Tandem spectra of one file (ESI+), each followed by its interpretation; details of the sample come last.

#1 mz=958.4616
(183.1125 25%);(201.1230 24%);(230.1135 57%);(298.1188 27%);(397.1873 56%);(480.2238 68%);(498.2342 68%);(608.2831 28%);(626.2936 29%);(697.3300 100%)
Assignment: Unknown. Retention 4.7 min.

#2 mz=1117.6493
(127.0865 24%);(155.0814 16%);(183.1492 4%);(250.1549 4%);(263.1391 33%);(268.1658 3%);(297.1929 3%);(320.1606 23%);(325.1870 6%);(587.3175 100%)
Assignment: Unassigned. Retention 4.7 min.

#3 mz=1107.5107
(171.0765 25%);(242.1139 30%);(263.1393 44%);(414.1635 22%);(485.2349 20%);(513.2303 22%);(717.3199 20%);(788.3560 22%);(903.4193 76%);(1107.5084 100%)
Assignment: Low-mass fragments fit 171.0765 C7H11N2O3+. Retention 4.7 min.

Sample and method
Species: Burkholderia
Acquired on: Orbitrap ID-X
Study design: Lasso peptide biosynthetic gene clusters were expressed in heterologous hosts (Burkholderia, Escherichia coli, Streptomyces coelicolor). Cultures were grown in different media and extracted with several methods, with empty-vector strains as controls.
Method: Orbitrap ID-X LC-MS/MS
Extract: XAD resin
Medium: 2S4G
Title: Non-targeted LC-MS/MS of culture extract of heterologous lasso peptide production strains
